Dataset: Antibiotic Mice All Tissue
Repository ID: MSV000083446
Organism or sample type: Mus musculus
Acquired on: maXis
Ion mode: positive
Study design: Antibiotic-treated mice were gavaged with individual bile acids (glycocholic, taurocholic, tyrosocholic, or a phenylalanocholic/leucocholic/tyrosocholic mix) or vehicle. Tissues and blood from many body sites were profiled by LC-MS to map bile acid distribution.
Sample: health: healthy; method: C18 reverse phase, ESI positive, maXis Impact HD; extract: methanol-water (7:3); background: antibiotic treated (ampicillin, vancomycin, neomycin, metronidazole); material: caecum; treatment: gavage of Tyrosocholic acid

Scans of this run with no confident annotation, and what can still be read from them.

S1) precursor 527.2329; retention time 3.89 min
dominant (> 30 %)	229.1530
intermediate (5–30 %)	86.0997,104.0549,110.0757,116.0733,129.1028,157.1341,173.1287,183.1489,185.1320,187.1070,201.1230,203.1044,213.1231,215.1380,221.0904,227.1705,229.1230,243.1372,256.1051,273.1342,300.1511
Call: By mass alone: 157.1341 C8H17N2O+, 129.1028 C6H13N2O+. No formula scored well. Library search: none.

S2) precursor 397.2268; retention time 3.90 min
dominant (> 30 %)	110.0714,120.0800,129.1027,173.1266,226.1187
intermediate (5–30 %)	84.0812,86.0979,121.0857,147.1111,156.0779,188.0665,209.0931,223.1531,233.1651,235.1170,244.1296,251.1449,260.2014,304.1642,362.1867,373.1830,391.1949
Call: By mass alone: 129.1027 C6H13N2O+, 84.0812 C5H10N+. No formula scored well. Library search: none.

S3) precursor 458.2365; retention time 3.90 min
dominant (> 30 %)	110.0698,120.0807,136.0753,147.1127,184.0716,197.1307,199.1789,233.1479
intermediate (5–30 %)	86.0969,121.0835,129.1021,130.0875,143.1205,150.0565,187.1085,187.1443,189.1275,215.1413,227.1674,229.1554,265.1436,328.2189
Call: By mass alone: 129.1021 C6H13N2O+, 86.0969 C5H12N+. No formula scored well. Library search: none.

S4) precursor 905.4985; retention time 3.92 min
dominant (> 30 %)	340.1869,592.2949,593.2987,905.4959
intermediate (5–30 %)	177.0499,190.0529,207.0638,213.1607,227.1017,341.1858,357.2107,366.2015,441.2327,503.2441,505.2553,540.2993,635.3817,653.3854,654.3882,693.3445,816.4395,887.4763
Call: Best ion formula, uncertain: C43H69N8O13+.
Fragment ions: 177.0499 C5H9N2O5+; 207.0638 C11H11O4+; 227.1017 C10H15N2O4+; 341.1858 C20H25N2O3+; 816.4395 C41H62N5O12+ (loss of C2H7N3O); 905.4959 precursor

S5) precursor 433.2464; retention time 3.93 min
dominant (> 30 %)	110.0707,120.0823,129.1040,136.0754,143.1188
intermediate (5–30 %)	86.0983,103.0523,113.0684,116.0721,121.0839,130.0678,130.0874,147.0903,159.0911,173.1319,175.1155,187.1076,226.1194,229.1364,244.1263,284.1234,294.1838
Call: By mass alone: 173.1319 C13H17+, 159.0911 C10H11N2+, 110.0707 C5H8N3+. No formula scored well. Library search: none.

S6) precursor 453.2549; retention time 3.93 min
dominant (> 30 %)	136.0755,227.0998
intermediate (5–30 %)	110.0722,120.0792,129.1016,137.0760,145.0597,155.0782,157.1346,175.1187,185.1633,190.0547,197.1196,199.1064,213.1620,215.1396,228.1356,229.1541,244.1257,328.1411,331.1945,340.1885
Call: By mass alone: 145.0597 C5H9N2O3+, 136.0755 C8H10NO+. No formula scored well. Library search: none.

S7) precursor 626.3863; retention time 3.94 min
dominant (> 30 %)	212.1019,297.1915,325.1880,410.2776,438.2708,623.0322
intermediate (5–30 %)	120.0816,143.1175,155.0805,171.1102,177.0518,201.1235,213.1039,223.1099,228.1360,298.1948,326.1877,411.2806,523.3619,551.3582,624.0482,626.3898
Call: Tentatively CCC(C)C(NC(=O)CNC(=O)C(CC(C)C)NC(=O)C1CCCN1)C(=O)NC(C(=O)NCC(=O)NCC(=O)O)C(C)CC or a related isomer (C29H51N7O8, [M+H]+). Class: Polypeptides.
Fragment ions: 143.1175 C7H15N2O+; 155.0805 C7H11N2O2+; 177.0518 C6H5N6O+; 201.1235 C9H17N2O3+; 212.1019 C9H14N3O3+; 438.2708 C21H36N5O5+ (loss of C8H16N2O3); 523.3619 C26H47N6O5+ (loss of C3H5NO3); 626.3898 precursor

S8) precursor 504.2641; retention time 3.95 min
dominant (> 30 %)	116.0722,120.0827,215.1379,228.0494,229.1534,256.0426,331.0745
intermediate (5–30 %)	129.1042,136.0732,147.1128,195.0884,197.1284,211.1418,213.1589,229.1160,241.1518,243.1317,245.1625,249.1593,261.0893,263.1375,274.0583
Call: No formula scored well. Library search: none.

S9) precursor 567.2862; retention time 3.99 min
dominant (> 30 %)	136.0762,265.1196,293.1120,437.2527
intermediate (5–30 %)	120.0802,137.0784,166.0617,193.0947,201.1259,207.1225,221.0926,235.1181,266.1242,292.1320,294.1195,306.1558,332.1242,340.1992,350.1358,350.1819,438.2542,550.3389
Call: By mass alone: 136.0762 C8H10NO+. No formula scored well. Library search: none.

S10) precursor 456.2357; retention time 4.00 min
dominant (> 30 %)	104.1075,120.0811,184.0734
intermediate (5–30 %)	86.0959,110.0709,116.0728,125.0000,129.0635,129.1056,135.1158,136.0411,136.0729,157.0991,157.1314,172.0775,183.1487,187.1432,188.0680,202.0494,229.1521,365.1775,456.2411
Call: By mass alone: 135.1158 C10H15+, 104.1075 C5H14NO+, 86.0959 C5H12N+. No formula scored well. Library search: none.

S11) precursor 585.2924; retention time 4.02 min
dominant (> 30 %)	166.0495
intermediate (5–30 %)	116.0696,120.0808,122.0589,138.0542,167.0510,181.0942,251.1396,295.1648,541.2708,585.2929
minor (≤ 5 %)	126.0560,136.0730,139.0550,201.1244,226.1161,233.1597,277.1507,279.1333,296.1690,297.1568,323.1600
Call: By mass alone: 116.0696 C5H10NO2+. No formula scored well. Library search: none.

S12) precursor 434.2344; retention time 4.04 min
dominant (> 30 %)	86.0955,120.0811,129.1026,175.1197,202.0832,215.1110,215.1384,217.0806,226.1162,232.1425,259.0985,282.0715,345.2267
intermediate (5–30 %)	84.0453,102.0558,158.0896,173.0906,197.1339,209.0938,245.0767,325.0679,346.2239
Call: By mass alone: 129.1026 C6H13N2O+, 86.0955 C5H12N+. No formula scored well. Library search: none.

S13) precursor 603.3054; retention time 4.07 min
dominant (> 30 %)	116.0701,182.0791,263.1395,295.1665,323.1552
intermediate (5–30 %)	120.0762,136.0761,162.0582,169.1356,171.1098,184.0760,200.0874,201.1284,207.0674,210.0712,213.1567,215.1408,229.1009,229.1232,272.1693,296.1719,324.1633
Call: By mass alone: 136.0761 C8H10NO+, 116.0701 C5H10NO2+. No formula scored well. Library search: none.

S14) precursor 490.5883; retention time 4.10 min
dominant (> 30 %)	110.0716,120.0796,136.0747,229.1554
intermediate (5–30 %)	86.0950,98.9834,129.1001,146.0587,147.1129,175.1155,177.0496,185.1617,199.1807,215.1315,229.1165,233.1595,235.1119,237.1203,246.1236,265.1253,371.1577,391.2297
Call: No formula scored well. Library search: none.

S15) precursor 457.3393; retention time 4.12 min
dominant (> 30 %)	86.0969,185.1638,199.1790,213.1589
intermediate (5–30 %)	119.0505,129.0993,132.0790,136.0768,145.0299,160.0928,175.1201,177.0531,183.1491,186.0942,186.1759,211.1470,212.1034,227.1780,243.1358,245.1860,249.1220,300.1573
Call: Best ion formula, uncertain: C23H45N4O5+. A better scan would help confirm this.
Fragment ions: 86.0969 C5H12N+; 183.1491 C10H19N2O+; 185.1638 C10H21N2O+; 199.1790 C11H23N2O+; 211.1470 C16H19+; 212.1034 C9H14N3O3+; 213.1589 C11H21N2O2+; 227.1780 C17H23+; 245.1860 C12H25N2O3+; 249.1220 C13H17N2O3+

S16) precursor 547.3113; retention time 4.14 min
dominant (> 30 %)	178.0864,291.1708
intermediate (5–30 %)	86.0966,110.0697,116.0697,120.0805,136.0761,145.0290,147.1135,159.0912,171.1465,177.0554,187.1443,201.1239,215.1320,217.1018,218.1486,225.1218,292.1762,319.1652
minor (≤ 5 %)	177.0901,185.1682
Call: Ion C28H43N4O7+, likely [M+H]+ of C28H42N4O7; structure open. A better scan would help confirm this.
Fragment ions: 86.0966 C5H12N+; 116.0697 C5H10NO2+; 136.0761 C8H10NO+; 145.0290 C9H5O2+; 159.0912 C10H11N2+; 177.0901 C11H13O2+; 178.0864 C10H12NO2+; 187.1443 C9H19N2O2+; 201.1239 C9H17N2O3+; 217.1018 C17H13+; 218.1486 C9H20N3O3+; 225.1218 C11H17N2O3+; 291.1708 C16H23N2O3+; 319.1652 C17H23N2O4+

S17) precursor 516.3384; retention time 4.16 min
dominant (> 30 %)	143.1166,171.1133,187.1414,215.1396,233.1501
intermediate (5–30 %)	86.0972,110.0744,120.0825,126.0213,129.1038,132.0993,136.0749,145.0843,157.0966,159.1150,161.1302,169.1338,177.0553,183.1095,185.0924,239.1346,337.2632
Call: Best ion formula, uncertain: C24H46N5O7+.
Fragment ions: 86.0972 C5H12N+; 136.0749 C8H10NO+; 157.0966 C7H13N2O2+; 169.1338 C9H17N2O+; 171.1133 C8H15N2O2+; 185.0924 C8H13N2O3+; 215.1396 C10H19N2O3+; 233.1501 C10H21N2O4+; 239.1346 C7H19N4O5+; 337.2632 C23H33N2+ (loss of CH13N3O7)

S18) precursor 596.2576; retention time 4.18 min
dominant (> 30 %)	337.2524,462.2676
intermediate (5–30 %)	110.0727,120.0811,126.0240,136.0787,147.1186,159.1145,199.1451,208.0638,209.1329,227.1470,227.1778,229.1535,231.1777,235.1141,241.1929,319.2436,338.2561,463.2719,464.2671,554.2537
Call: Tentatively 3-Sulfocholyltaurine, CC(CCC(=O)NCCS(=O)(=O)O)C1CCC2C3C(O)CC4CC(OS(=O)(=O)O)CCC4(C)C3CC(O)C12C or a related isomer (C26H45NO10S2, [M+H]+). Class: Steroids and steroid derivatives.
Ranked candidates for C26H45NO10S2 [M+H]+: 3-Sulfocholyltaurine, CC(CCC(=O)NCCS(=O)(=O)O)C1CCC2C3C(O)CC4CC(OS(=O)(=O)O)CCC4(C)C3CC(O)C12C: 0.40; CC(CCC(=O)NCCS(=O)(=O)O)C1CCC2C3C(OS(=O)(=O)O)CC4CC(O)CCC4(C)C3CC(O)C12C: 0.13; CC(CCC(=O)NCCS(=O)(=O)O)C1CCC2C3C(OS(=O)(=O)O)C(O)C4CC(O)CCC4(C)C3CCC12C: 0.06; not listed: 0.41
Fragment ions: 136.0787 C5H14NOS+; 208.0638 C7H14NO4S+; 209.1329 C16H17+; 227.1470 C13H23OS+; 227.1778 C17H23+; 231.1777 C13H27OS+; 235.1141 C14H19OS+; 319.2436 C21H35S+; 337.2524 C24H33O+; 464.2671 C22H42NO7S+ (loss of C4H4O3S)

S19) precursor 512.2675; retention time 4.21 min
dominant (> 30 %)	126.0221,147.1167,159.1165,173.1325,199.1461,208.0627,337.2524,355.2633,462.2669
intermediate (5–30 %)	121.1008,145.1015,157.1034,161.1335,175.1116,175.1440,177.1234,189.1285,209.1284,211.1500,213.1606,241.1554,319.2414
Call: Ion C26H42NO7S+, likely [M+H]+ of C26H41NO7S; structure open. Class: Steroids and steroid derivatives. A better scan would help confirm this.
Fragment ions: 121.1008 C9H13+; 126.0221 C2H8NO3S+; 145.1015 C11H13+; 147.1167 C11H15+; 157.1034 C9H17S+; 159.1165 C12H15+; 173.1325 C13H17+; 175.1116 C12H15O+; 208.0627 C7H14NO4S+; 211.1500 C13H23S+; 319.2414 C24H31+ (loss of C2H11NO7S); 337.2524 C24H33O+ (loss of C2H9NO6S); 355.2633 C24H35O2+ (loss of C2H7NO5S)

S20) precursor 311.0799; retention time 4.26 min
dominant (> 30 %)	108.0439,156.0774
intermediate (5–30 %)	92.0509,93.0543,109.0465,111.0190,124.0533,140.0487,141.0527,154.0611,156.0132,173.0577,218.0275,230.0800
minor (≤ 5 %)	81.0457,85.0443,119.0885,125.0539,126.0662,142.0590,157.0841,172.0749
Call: [M+H]+ of C12H14N4O4S, probably Sulfadimethoxine, COc1cc(NS(=O)(=O)c2ccc(N)cc2)nc(OC)n1. Class: Benzene and substituted derivatives.
Ranked candidates for C12H14N4O4S [M+H]+: Sulfadimethoxine, COc1cc(NS(=O)(=O)c2ccc(N)cc2)nc(OC)n1: 0.76; Sulfadoxine, COc1ncnc(NS(=O)(=O)c2ccc(N)cc2)c1OC: 0.08; sulphamoprine, COc1cc(OC)nc(NS(=O)(=O)c2ccc(N)cc2)n1: 0.07; not listed: 0.09
Fragment ions: 93.0543 C3H9O3+; 108.0439 C6H6NO+; 111.0190 C4H3N2O2+; 126.0662 C5H8N3O+ (loss of C7H7NO3S); 141.0527 C5H7N3O2+•; 154.0611 C6H8N3O2+ (*Nc1cc(OC)nc(OC)n1); 172.0749 C11H10NO+ (loss of CH5N3O3S); 173.0577 C9H7N3O+•; 218.0275 C11H8NO2S+ (loss of CH7N3O2)

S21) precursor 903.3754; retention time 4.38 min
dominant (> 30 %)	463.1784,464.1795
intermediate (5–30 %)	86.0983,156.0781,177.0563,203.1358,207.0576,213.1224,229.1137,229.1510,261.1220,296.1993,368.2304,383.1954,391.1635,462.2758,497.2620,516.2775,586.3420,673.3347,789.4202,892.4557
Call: [2M+Na]+ of C24H28N2O6; best candidate, uncertain: Diferuloyl putrescine, COc1cc(C=CC(=O)NCCCCNC(=O)C=Cc2ccc(O)c(OC)c2)ccc1O. This ion alone may not settle the call.
Fragment ions: 156.0781 C9H11NNa+; 177.0563 C13H7N+•; 207.0576 C4H12N2NaO6+; 213.1224 C10H17N2O3+; 229.1137 C5H17N4O6+; 229.1510 C9H22N2NaO3+; 261.1220 C14H17N2O3+

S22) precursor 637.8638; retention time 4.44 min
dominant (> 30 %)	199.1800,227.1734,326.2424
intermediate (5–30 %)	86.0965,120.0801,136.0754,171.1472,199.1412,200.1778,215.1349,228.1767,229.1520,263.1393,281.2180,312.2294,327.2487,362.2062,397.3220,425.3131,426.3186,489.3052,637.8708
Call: By mass alone: 86.0965 C5H12N+. No formula scored well. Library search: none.
